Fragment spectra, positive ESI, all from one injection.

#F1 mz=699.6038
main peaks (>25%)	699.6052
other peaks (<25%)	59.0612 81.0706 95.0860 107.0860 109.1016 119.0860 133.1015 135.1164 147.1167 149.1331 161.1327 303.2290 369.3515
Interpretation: Ion formula C47H80NaO2+; adduct and structure open. Class: Steroids and steroid derivatives. Retention time: 806 s.
Peaks: 81.0706: C6H9+; 95.0860: C7H11+; 107.0860: C8H11+; 109.1016: C8H13+; 119.0860: C9H11+; 133.1015: C10H13+; 135.1164: C10H15+; 147.1167: C11H15+; 149.1331: C11H17+; 161.1327: C12H17+; 303.2290: C18H32NaO2+; 699.6052: C47H80NaO2+ precursor

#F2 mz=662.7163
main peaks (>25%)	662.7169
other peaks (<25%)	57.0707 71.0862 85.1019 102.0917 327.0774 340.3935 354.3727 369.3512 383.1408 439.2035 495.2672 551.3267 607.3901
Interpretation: C45H92NO+; most likely C45H91NO as [M+H]+. No structure assigned. Retention time: 808 s.
Candidates for C45H91NO [M+H]+, with the chance of each: CCCCCCCCCCCCCCCCCCCCCCN(C)C(=O)CCCCCCCCCCCCCCCCCCCCC (in silico), p=17%; not listed, p=83%
Peaks: 57.0707: C4H9+; 71.0862: C5H11+; 85.1019: C6H13+; 102.0917: C5H12NO+; 340.3935: C23H50N+; 354.3727: C23H48NO+; 662.7169: C45H92NO+ precursor

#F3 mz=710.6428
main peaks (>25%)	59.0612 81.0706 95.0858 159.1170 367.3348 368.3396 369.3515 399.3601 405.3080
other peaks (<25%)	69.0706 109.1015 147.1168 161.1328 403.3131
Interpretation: Ion formula C47H84NO3+; adduct and structure open. Class: Steroids and steroid derivatives. Retention time: 807 s.
Peaks: 69.0706: C5H9+; 81.0706: C6H9+; 95.0858: C7H11+; 109.1015: C8H13+; 147.1168: C11H15+; 159.1170: C12H15+; 161.1328: C12H17+; 367.3348: C27H43+; 369.3515: C27H45+

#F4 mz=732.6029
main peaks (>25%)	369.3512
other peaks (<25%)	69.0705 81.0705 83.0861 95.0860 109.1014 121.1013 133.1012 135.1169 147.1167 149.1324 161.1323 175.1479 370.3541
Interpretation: Ion formula probably C47H83KNO2+. Another ion of the same compound would help confirm this. Retention time: 813 s.
Peaks: 69.0705: C5H9+; 81.0705: C6H9+; 83.0861: C6H11+; 95.0860: C7H11+; 109.1014: C8H13+; 121.1013: C9H13+; 133.1012: C10H13+; 135.1169: C10H15+; 147.1167: C11H15+; 149.1324: C11H17+; 161.1323: C12H17+; 175.1479: C13H19+; 369.3512: C27H45+

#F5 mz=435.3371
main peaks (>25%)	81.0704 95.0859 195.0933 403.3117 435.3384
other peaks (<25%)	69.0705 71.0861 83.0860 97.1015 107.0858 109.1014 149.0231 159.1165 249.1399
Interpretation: Precursor loses CH4O to 403.3117. By mass alone: 109.1014 C8H13+, 107.0858 C8H11+, 97.1015 C7H13+, 95.0859 C7H11+, 83.0860 C6H11+, 81.0704 C6H9+, 71.0861 C5H11+, 69.0705 C5H9+. Tentative formulas, best first: C29H43N2O+, score 0.43. Retention time: 798 s.

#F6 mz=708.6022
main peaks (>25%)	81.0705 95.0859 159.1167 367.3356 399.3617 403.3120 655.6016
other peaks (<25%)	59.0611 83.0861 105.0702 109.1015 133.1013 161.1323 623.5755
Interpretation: Ion formula probably C44H83ClNO3+. Retention time: 797 s.
Peaks: 81.0705: C6H9+; 83.0861: C6H11+; 95.0859: C7H11+; 105.0702: C8H9+; 109.1015: C8H13+; 133.1013: C10H13+; 159.1167: C12H15+; 161.1323: C12H17+; 367.3356: C27H43+

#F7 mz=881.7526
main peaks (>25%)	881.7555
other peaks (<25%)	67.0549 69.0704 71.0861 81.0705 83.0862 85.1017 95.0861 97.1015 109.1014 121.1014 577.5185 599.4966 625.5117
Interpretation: C55H102NaO6+; most likely C55H102O6 as [M+Na]+. No structure assigned. Class: Glycerolipids. Retention time: 798 s.
Peaks: 67.0549: C5H7+; 69.0704: C5H9+; 71.0861: C5H11+; 81.0705: C6H9+; 83.0862: C6H11+; 85.1017: C6H13+; 95.0861: C7H11+; 97.1015: C7H13+; 109.1014: C8H13+; 121.1014: C9H13+; 881.7555: C55H102NaO6+ precursor

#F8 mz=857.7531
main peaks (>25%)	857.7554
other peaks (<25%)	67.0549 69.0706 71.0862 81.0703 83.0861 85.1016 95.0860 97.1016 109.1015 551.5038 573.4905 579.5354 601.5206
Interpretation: Ion formula probably C53H102NaO6+. Retention time: 812 s.
Peaks: 67.0549: C5H7+; 69.0706: C5H9+; 71.0862: C5H11+; 81.0703: C6H9+; 83.0861: C6H11+; 85.1016: C6H13+; 95.0860: C7H11+; 97.1016: C7H13+; 109.1015: C8H13+; 573.4905: C35H66NaO4+; 601.5206: C37H70NaO4+; 857.7554: C53H102NaO6+ precursor

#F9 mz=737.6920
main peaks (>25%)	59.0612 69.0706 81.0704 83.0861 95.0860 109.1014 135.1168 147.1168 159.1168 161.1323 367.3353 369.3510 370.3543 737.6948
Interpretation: Ion formula probably C49H89N2O2+. Another ion of the same compound would help confirm this. Retention time: 813 s.
Peaks: 59.0612: C2H7N2+; 69.0706: C5H9+; 81.0704: C6H9+; 83.0861: C6H11+; 95.0860: C7H11+; 109.1014: C8H13+; 135.1168: C10H15+; 147.1168: C11H15+; 159.1168: C12H15+; 161.1323: C12H17+; 737.6948: C49H89N2O2+ precursor

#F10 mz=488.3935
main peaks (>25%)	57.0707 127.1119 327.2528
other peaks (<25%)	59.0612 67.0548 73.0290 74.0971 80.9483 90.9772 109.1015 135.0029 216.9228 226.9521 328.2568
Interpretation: Ion formula probably C27H54NO6+. Retention time: 807 s.
Peaks: 57.0707: C4H9+; 67.0548: C5H7+; 109.1015: C8H13+; 127.1119: C8H15O+; 327.2528: C19H35O4+

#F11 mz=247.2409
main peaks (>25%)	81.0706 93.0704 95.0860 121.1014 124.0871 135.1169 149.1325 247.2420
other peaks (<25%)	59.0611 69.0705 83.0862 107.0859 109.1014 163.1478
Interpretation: Ion formula C18H31+; adduct and structure open. Retention time: 813 s.
Peaks: 69.0705: C5H9+; 81.0706: C6H9+; 83.0862: C6H11+; 93.0704: C7H9+; 95.0860: C7H11+; 107.0859: C8H11+; 109.1014: C8H13+; 121.1014: C9H13+; 135.1169: C10H15+; 149.1325: C11H17+ (C7H14 lost); 163.1478: C12H19+ (C6H12 lost); 247.2420: C18H31+ precursor

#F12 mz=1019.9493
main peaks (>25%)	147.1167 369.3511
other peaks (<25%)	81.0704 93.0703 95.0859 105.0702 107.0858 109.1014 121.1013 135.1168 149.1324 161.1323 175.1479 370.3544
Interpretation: By mass alone: 149.1324 C11H17+, 147.1167 C11H15+, 135.1168 C10H15+, 121.1013 C9H13+, 109.1014 C8H13+, 107.0858 C8H11+, 105.0702 C8H9+, 95.0859 C7H11+, 93.0703 C7H9+, 81.0704 C6H9+. Retention time: 808 s.

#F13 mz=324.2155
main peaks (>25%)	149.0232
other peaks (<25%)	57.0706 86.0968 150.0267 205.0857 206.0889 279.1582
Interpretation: Tentatively 2-O-(3-methylbutyl) 1-O-pentyl benzene-1,2-dicarboxylate, CCCCCOC(=O)c1ccccc1C(=O)OCCC(C)C or a related isomer (C18H26O4, [M+NH4]+). Class: Benzene and substituted derivatives. Retention time: 802 s.
Peaks: 149.0232: C8H5O3+

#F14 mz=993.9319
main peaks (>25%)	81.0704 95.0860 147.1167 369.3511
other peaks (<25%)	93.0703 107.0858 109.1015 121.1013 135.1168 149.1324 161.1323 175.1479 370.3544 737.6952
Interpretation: By mass alone: 149.1324 C11H17+, 147.1167 C11H15+, 135.1168 C10H15+, 121.1013 C9H13+, 109.1015 C8H13+, 107.0858 C8H11+, 95.0860 C7H11+, 93.0703 C7H9+, 81.0704 C6H9+. Retention time: 811 s.

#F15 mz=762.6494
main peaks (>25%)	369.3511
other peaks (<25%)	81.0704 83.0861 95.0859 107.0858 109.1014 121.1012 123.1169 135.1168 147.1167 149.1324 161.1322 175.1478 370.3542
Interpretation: By mass alone: 149.1324 C11H17+, 147.1167 C11H15+, 135.1168 C10H15+, 123.1169 C9H15+, 121.1012 C9H13+, 109.1014 C8H13+, 107.0858 C8H11+, 95.0859 C7H11+, 83.0861 C6H11+, 81.0704 C6H9+. Retention time: 794 s.

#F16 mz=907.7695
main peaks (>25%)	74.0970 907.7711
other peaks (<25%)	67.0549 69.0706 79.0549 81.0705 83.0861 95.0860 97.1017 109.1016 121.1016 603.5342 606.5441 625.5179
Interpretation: Ion formula C57H104NaO6+; adduct and structure open. Class: Glycerolipids. Retention time: 795 s.
Peaks: 67.0549: C5H7+; 69.0706: C5H9+; 79.0549: C6H7+; 81.0705: C6H9+; 83.0861: C6H11+; 95.0860: C7H11+; 97.1017: C7H13+; 109.1016: C8H13+; 121.1016: C9H13+; 907.7711: C57H104NaO6+ precursor

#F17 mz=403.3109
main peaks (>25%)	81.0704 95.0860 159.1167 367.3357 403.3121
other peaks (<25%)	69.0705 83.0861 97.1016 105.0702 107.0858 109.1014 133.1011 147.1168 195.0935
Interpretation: Precursor loses HCl to 367.3357. By mass alone: 159.1167 C12H15+, 147.1168 C11H15+, 133.1011 C10H13+, 109.1014 C8H13+, 107.0858 C8H11+, 105.0702 C8H9+, 97.1016 C7H13+, 95.0860 C7H11+, 83.0861 C6H11+, 81.0704 C6H9+, 69.0705 C5H9+. Retention time: 811 s.

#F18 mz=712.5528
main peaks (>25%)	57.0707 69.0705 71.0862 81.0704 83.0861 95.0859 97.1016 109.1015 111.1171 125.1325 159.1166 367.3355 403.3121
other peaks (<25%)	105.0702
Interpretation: By mass alone: 125.1325 C9H17+, 111.1171 C8H15+, 109.1015 C8H13+, 105.0702 C8H9+, 97.1016 C7H13+, 95.0859 C7H11+, 83.0861 C6H11+, 81.0704 C6H9+, 71.0862 C5H11+, 69.0705 C5H9+, 57.0707 C4H9+. Tentative formulas, best first: C44H74NO6+, score 0.29. Retention time: 811 s.

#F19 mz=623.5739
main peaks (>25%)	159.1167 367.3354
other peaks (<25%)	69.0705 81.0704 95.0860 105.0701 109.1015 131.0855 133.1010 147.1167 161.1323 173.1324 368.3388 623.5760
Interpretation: Ion formula probably C43H75O2+. Class: Steroids and steroid derivatives. Retention time: 798 s.
Candidates, with the chance of each: CCCCCCCCCCCCCCCC(=O)OC1CCC2(C)C(=CC=C3C2CCC2(C)C3CCC2C(C)CCCC(C)C)C1 as [M+H]+, p=17%; CCCCCCCCCCCCCCCC(=O)OC1CCC2(C)C3CCC4(C)C(C(C)CCCC(C)C)CCC4C3CC3OC32C1 as [M+H-H2O]+, p=4%; not listed, p=79%
Peaks: 69.0705: C5H9+; 81.0704: C6H9+; 95.0860: C7H11+; 105.0701: C8H9+; 109.1015: C8H13+; 131.0855: C10H11+; 133.1010: C10H13+; 147.1167: C11H15+; 159.1167: C12H15+; 161.1323: C12H17+; 173.1324: C13H17+; 367.3354: C27H43+; 623.5760: C43H75O2+ precursor

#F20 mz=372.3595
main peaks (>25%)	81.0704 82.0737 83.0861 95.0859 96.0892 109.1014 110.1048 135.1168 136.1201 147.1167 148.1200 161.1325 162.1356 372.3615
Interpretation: By mass alone: 161.1325 C12H17+, 147.1167 C11H15+, 135.1168 C10H15+, 109.1014 C8H13+, 95.0859 C7H11+, 83.0861 C6H11+, 81.0704 C6H9+. Retention time: 810 s.

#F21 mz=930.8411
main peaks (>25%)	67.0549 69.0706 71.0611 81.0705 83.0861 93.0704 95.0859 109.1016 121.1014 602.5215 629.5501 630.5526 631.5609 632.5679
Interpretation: Ion formula probably C59H110NO6+. Retention time: 797 s.

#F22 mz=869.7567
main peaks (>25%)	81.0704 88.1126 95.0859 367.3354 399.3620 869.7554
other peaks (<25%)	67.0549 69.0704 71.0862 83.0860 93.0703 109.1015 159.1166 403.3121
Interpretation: Ion formula C54H102NaO6+; adduct and structure open. Class: Glycerolipids. Another ion of the same compound would help confirm this. Retention time: 803 s.
Peaks: 67.0549: C5H7+; 69.0704: C5H9+; 71.0862: C5H11+; 81.0704: C6H9+; 83.0860: C6H11+; 93.0703: C7H9+; 95.0859: C7H11+; 109.1015: C8H13+; 159.1166: C12H15+; 869.7554: C54H102NaO6+ precursor

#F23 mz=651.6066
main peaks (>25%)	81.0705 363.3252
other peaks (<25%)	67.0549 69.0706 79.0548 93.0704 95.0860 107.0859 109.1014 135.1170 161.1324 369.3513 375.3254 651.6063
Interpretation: Tentatively the lipid CE 18:1 (C45H78O2, [M+H]+). Retention time: 810 s.
Peaks: 67.0549: C5H7+; 69.0706: C5H9+; 79.0548: C6H7+; 81.0705: C6H9+; 93.0704: C7H9+; 95.0860: C7H11+; 107.0859: C8H11+; 109.1014: C8H13+; 135.1170: C10H15+; 161.1324: C12H17+; 363.3252: C24H43O2+; 369.3513: C27H45+; 375.3254: C25H43O2+; 651.6063: C45H79O2+ precursor

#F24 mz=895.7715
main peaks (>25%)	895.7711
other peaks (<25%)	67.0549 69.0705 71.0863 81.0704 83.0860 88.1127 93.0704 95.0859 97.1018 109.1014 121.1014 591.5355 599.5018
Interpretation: Ion formula probably C56H104NaO6+. Retention time: 803 s.
Peaks: 67.0549: C5H7+; 69.0705: C5H9+; 71.0863: C5H11+; 81.0704: C6H9+; 83.0860: C6H11+; 93.0704: C7H9+; 95.0859: C7H11+; 97.1018: C7H13+; 109.1014: C8H13+; 121.1014: C9H13+; 895.7711: C56H104NaO6+ precursor

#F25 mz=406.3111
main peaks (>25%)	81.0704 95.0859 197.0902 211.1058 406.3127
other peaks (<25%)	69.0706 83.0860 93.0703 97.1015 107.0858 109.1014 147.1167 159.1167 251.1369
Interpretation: By mass alone: 159.1167 C12H15+, 147.1167 C11H15+, 109.1014 C8H13+, 107.0858 C8H11+, 97.1015 C7H13+, 95.0859 C7H11+, 93.0703 C7H9+, 83.0860 C6H11+, 81.0704 C6H9+, 69.0706 C5H9+. Retention time: 799 s.

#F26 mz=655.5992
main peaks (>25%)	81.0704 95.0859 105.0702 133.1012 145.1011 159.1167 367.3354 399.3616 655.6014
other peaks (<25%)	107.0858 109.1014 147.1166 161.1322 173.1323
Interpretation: C44H79O3+; most likely C44H78O3 as [M+H]+. No structure assigned. Class: Steroids and steroid derivatives. Retention time: 797 s.
Peaks: 81.0704: C6H9+; 95.0859: C7H11+; 105.0702: C8H9+; 107.0858: C8H11+; 109.1014: C8H13+; 133.1012: C10H13+; 145.1011: C11H13+; 147.1166: C11H15+; 159.1167: C12H15+; 161.1322: C12H17+; 173.1323: C13H17+; 367.3354: C27H43+; 399.3616: C28H47O+; 655.6014: C44H79O3+ precursor

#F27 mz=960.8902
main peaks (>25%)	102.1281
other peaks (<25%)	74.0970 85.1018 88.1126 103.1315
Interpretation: Ion formula probably C61H118NO6+. Retention time: 799 s.
Peaks: 85.1018: C6H13+

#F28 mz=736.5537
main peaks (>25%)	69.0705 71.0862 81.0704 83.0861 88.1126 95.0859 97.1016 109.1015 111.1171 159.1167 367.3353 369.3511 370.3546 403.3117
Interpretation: By mass alone: 111.1171 C8H15+, 109.1015 C8H13+, 97.1016 C7H13+, 95.0859 C7H11+, 88.1126 C5H14N+, 83.0861 C6H11+, 81.0704 C6H9+, 71.0862 C5H11+, 69.0705 C5H9+. Retention time: 793 s.

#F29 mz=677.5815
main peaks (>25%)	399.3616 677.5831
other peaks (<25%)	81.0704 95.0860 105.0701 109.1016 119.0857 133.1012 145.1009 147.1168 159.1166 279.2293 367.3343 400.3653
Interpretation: Ion formula probably C44H78NaO3+. Retention time: 800 s.
Peaks: 81.0704: C6H9+; 95.0860: C7H11+; 109.1016: C8H13+; 133.1012: C10H13+; 145.1009: C11H13+; 159.1166: C12H15+; 279.2293: C16H32NaO2+; 677.5831: C44H78NaO3+ precursor

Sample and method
Species: Homo sapiens
Extract: chloroform/methanol (2:1)
Material: plasma
Data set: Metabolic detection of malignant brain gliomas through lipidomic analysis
